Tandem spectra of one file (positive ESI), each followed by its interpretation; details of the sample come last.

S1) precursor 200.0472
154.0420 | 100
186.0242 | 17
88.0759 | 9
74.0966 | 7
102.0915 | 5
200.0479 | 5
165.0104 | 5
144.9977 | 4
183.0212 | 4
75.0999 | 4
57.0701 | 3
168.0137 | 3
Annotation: Tentatively Fenclonine, NC(Cc1ccc(Cl)cc1)C(=O)O (C9H10ClNO2, [M+H]+). Confidence 0.58. Retention time: 26.4 min.
Assigned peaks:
- 200.0479: C9H11ClNO2+ (precursor)
- 165.0104: C9H6ClO+ (H2O + NH3 lost)
- 154.0420: C8H9ClN+ (CH2O2 lost)
Candidates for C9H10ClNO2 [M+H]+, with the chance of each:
- 0.58 Fenclonine, NC(Cc1ccc(Cl)cc1)C(=O)O
- 0.19 2-Chloro-phenylalanine, NC(Cc1ccccc1Cl)C(=O)O
- 0.11 3-chloro-phenylalanine, NC(Cc1cccc(Cl)c1)C(=O)O
- 0.12 something else

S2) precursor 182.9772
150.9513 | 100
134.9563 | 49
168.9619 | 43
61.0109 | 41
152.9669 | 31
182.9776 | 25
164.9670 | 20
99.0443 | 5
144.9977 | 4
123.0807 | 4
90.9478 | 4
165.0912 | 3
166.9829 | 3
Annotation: Likely inorganic or metal-containing ion. Confidence 0.80. Retention time: 26.6 min.

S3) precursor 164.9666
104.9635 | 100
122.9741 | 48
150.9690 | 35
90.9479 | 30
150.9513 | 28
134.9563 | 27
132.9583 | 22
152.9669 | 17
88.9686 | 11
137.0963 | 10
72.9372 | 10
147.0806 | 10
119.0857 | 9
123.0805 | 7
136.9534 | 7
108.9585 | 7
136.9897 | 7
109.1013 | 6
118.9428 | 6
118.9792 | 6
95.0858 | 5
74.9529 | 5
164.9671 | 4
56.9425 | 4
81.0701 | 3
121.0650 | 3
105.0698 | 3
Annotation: Likely inorganic or metal-containing ion. Confidence 0.80. Retention time: 26.6 min.

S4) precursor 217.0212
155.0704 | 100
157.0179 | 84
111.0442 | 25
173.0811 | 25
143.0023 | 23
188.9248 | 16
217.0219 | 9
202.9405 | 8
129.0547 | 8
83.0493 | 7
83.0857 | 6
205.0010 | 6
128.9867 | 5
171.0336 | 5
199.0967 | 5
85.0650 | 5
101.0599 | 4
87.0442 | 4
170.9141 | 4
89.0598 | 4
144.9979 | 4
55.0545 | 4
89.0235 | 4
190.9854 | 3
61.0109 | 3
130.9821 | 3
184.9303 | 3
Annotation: No annotation. Retention time: 27.0 min.

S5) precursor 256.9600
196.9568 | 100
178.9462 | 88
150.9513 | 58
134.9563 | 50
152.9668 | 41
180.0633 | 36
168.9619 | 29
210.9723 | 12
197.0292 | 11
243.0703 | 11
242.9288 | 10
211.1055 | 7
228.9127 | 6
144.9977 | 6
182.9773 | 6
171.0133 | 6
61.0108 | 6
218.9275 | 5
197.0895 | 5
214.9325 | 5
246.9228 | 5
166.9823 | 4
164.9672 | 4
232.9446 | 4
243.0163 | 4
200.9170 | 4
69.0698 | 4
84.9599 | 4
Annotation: Likely inorganic or metal-containing ion. Confidence 0.80. Retention time: 27.0 min.

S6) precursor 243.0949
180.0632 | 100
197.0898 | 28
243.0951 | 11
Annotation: Tentatively N(6)-trifluoroacetyl-lysine, NC(CCCCNC(=O)C(F)(F)F)C(=O)O (C8H13F3N2O3, [M+H]+). Confidence 0.64. Retention time: 27.5 min.
Assigned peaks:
- 243.0951: C8H14F3N2O3+ (precursor)
- 197.0898: C7H12F3N2O+ (CH2O2 lost)
- 180.0632: C7H9F3NO+ (CH5NO2 lost)
Candidates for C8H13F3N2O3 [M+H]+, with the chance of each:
- 0.64 N(6)-trifluoroacetyl-lysine, NC(CCCCNC(=O)C(F)(F)F)C(=O)O
- 0.36 something else

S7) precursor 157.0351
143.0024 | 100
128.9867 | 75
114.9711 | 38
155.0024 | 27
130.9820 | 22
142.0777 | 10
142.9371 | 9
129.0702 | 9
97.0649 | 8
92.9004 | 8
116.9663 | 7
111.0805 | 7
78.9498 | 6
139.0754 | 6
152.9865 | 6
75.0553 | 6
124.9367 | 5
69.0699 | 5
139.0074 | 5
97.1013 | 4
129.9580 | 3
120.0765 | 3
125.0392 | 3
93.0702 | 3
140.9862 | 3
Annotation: Ion formula probably C4H13O2S2+. This ion alone may not settle the call. Retention time: 27.8 min.

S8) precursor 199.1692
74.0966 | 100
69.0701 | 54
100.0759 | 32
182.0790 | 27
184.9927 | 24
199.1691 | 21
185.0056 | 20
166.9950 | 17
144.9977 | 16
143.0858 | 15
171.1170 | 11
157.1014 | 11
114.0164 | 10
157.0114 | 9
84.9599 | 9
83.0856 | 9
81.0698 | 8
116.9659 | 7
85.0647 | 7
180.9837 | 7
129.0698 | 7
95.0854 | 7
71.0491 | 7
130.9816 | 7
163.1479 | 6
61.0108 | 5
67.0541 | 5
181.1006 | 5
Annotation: Ion formula probably C12H23O2+. Much of the strong signal is not assigned to this ion. Retention time: 27.8 min.

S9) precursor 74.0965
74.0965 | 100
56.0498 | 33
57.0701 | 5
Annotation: Ion formula probably C4H12N+. Possibly formed in the source. Retention time: 28.0 min.

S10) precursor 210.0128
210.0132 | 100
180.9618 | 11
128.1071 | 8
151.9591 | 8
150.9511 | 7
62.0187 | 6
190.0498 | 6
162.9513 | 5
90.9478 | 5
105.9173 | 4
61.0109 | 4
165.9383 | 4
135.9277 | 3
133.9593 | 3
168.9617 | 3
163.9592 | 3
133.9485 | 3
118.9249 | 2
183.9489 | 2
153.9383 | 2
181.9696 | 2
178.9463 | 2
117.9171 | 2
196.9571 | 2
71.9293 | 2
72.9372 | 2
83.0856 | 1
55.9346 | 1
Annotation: Likely inorganic or metal-containing ion. Confidence 0.80. Retention time: 28.0 min.

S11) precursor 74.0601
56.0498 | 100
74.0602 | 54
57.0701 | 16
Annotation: Ion C3H8NO+, likely [M+H]+ of C3H7NO; structure open. Confidence 0.92. Retention time: 28.0 min.
Assigned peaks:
- 74.0602: C3H8NO+ (precursor)
- 56.0498: C3H6N+ (H2O lost)
Candidates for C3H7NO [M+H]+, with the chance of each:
- 0.32 Aminoacetone, CC(=O)CN
- 0.68 something else

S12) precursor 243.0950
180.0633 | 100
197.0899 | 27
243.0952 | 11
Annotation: Tentatively N(6)-trifluoroacetyl-lysine, NC(CCCCNC(=O)C(F)(F)F)C(=O)O (C8H13F3N2O3, [M+H]+). Confidence 0.64. Retention time: 28.1 min.
Assigned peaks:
- 243.0952: C8H14F3N2O3+ (precursor)
- 197.0899: C7H12F3N2O+ (CH2O2 lost)
- 180.0633: C7H9F3NO+ (CH5NO2 lost)
Candidates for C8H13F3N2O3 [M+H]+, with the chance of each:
- 0.64 N(6)-trifluoroacetyl-lysine, NC(CCCCNC(=O)C(F)(F)F)C(=O)O
- 0.36 something else

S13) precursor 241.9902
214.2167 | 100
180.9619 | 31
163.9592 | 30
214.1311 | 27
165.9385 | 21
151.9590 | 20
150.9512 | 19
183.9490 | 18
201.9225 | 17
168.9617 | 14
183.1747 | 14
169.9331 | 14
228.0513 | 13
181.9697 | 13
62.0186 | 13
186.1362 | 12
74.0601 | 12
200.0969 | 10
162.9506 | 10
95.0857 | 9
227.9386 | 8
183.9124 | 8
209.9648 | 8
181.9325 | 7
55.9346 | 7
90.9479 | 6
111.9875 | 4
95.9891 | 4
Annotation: Likely inorganic or metal-containing ion. Confidence 0.80. Retention time: 28.4 min.

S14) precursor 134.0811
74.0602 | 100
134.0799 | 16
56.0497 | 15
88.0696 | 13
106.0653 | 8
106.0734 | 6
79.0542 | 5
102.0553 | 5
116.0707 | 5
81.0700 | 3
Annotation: Ranked ion formulas (unconfirmed): C5H12NO3+ (57% of fragment height). If C5H12NO3+: main product ions: 116.0707 C5H10NO2+, 102.0553 C4H8NO2+, 74.0602 C3H8NO+, 56.0497 C3H6N+. Precursor loses C2H4O2 to 74.0602. Retention time: 28.5 min.

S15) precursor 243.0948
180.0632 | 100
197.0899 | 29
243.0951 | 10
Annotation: Tentatively N(6)-trifluoroacetyl-lysine, NC(CCCCNC(=O)C(F)(F)F)C(=O)O (C8H13F3N2O3, [M+H]+). Confidence 0.64. Retention time: 28.5 min.
Assigned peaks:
- 243.0951: C8H14F3N2O3+ (precursor)
- 197.0899: C7H12F3N2O+ (CH2O2 lost)
- 180.0632: C7H9F3NO+ (CH5NO2 lost)
Candidates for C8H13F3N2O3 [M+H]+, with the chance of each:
- 0.64 N(6)-trifluoroacetyl-lysine, NC(CCCCNC(=O)C(F)(F)F)C(=O)O
- 0.36 something else

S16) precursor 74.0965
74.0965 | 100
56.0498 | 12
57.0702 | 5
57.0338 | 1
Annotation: Ion formula probably C4H12N+. Retention time: 28.7 min.

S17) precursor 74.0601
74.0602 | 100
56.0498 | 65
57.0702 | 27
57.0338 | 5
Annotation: Ion C3H8NO+, likely [M+H]+ of C3H7NO; structure open. Confidence 0.91. Retention time: 28.9 min.
Assigned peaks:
- 74.0602: C3H8NO+ (precursor)
- 57.0338: C3H5O+ (NH3 lost)
- 56.0498: C3H6N+ (H2O lost)
Candidates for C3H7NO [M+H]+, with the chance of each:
- 0.32 Aminoacetone, CC(=O)CN
- 0.68 something else

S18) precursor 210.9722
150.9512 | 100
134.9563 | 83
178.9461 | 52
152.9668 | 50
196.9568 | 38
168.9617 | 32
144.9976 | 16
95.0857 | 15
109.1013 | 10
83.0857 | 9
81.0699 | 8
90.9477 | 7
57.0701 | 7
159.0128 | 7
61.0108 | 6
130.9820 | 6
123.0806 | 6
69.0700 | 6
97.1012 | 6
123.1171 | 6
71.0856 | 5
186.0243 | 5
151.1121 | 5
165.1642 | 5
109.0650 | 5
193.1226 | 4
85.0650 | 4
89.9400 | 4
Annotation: Likely inorganic or metal-containing ion. Confidence 0.80. Retention time: 29.0 min.

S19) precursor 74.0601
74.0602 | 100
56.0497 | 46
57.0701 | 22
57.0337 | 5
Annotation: Ion C3H8NO+, likely [M+H]+ of C3H7NO; structure open. Confidence 0.90. Retention time: 29.3 min.
Assigned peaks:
- 74.0602: C3H8NO+ (precursor)
- 57.0337: C3H5O+ (NH3 lost)
- 56.0497: C3H6N+ (H2O lost)
Candidates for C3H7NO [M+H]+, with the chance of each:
- 0.32 Aminoacetone, CC(=O)CN
- 0.68 something else

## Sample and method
Acquired on: Q Exactive HF
Setting: river, Luxembourg monitoring
Material: river surface water
Method: LC-HRMS Q Exactive HF, positive mode
Extract: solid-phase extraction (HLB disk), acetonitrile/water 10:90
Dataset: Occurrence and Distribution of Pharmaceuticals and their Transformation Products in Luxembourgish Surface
